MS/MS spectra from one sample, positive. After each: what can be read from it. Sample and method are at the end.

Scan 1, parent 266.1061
Main peaks [> 20 %]: 134.046 [C5H4N5+], 182.049 [C6H8N5S+ (*Nc1nc(SC)nc2nc[nH]c12)], 183.047, 266.107 [precursor]. Other peaks [≤ 20 %]: 135.044, 140.025, 165.023 [C6H5N4S+ (*c1nc(SC)nc2nc[nH]c12)], 184.045, 219.025, 226.028, 231.068, 248.096 [C11H14N5S+ (H2O lost)].
Best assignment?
Likely CSc1nc(NCC=C(C)CO)c2[nH]cnc2n1 (C11H15N5OS, [M+H]+). Likely class: Imidazopyrimidines. Confidence 0.73. RT = 5.0 min.
Chance of each structure for C11H15N5OS [M+H]+: CSc1nc(NCC=C(C)CO)c2[nH]cnc2n1 73% | none of these 27%

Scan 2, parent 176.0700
Main peaks [> 20 %]: 130.065 [C9H8N+ indolylmethyl (quinolinium)]. Other peaks [≤ 20 %]: 103.054 [C8H7+ (C2H3NO2 lost)], 131.068, 176.070 [precursor].
Identity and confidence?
Likely Indole-3-acetic acid, O=C(O)Cc1c[nH]c2ccccc12 (C10H9NO2, [M+H]+). Likely class: Indoles and derivatives. Confidence 0.71. RT = 5.1 min.
Chance of each structure for C10H9NO2 [M+H]+: Indole-3-acetic acid, O=C(O)Cc1c[nH]c2ccccc12 71% | none of these 29%

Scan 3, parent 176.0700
Main peaks [> 20 %]: 130.065 [C9H8N+ indolylmethyl (quinolinium)]. Other peaks [≤ 20 %]: 103.054 [C8H7+ (C2H3NO2 lost)], 131.068, 176.070 [precursor].
Identity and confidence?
Likely Indole-3-acetic acid, O=C(O)Cc1c[nH]c2ccccc12 (C10H9NO2, [M+H]+). Likely class: Indoles and derivatives. Confidence 0.71. RT = 5.1 min.
Chance of each structure for C10H9NO2 [M+H]+: Indole-3-acetic acid, O=C(O)Cc1c[nH]c2ccccc12 71% | none of these 29%

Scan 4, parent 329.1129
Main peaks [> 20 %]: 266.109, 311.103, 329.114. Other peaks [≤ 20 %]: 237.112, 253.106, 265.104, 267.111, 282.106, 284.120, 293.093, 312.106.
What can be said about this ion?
Neutral losses: H2O to 311.103, 2 H2O to 293.093. No formula scored well. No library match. RT = 5.8 min

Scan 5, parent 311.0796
Main peaks [> 20 %]: 92.049 [C6H6N+ (*c1ccc(N)cc1)], 108.044 [C6H6NO+], 156.011 [C6H6NO2S+ (*S(=O)(=O)c1ccc(N)cc1)], 156.076 [C6H10N3O2+ (*Nc1cc(OC)nc(OC)n1)], 311.080 [precursor]. Other peaks [≤ 20 %]: 93.055, 109.047, 124.050, 127.049, 141.053, 154.061 [C6H8N3O2+ (*Nc1cc(OC)nc(OC)n1)], 155.067, 157.013, 157.048, 157.080, 173.058 [C9H7N3O+•], 194.044, 218.022 [C6H8N3O4S+ (*S(=O)(=O)Nc1cc(OC)nc(OC)n1)], 230.079, 245.104 [C12H13N4O2+ (H2O2S lost)], 247.066, 296.057.
What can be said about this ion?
Likely Sulfadimethoxine, COc1cc(NS(=O)(=O)c2ccc(N)cc2)nc(OC)n1 (C12H14N4O4S, [M+H]+). Likely class: Benzene and substituted derivatives. Confidence 0.78. RT = 6.1 min.
Chance of each structure for C12H14N4O4S [M+H]+: Sulfadimethoxine, COc1cc(NS(=O)(=O)c2ccc(N)cc2)nc(OC)n1 78% | sulphamoprine, COc1cc(OC)nc(NS(=O)(=O)c2ccc(N)cc2)n1 9% | Sulfadoxine, COc1ncnc(NS(=O)(=O)c2ccc(N)cc2)c1OC 5% | none of these 8%

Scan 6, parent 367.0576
Main peaks [> 20 %]: 334.023 [C14H11Cl2F3N2+•], 349.048 [C15H14Cl2F3N2+ (H2O lost)], 367.058 [precursor]. Other peaks [≤ 20 %]: 130.065, 266.100, 314.073, 332.026, 333.021, 347.051 [C15H15Cl2F2N2O+ (HF lost)], 348.045, 365.062.
Annotation?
Ion formula probably C15H16Cl2F3N2O+. Confidence 0.63. RT = 6.6 min

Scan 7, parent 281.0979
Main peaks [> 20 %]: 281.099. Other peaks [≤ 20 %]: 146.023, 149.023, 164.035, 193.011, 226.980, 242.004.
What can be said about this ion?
Ion formula probably C12H18NaO6+. A better scan would help confirm this. RT = 6.6 min

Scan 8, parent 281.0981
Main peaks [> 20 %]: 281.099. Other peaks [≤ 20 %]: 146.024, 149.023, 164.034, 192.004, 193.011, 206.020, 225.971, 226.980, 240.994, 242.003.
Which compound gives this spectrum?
Ion formula probably C12H18NaO6+. A better scan would help confirm this. RT = 6.6 min

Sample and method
Organism or sample type: Burkholderia cenocepacia
Instrument: impact II
Strain: J2315
Genotype: wild type
Medium: M9 minimal medium
Extract: ethyl acetate
Method: positive mode, impact II
Dataset: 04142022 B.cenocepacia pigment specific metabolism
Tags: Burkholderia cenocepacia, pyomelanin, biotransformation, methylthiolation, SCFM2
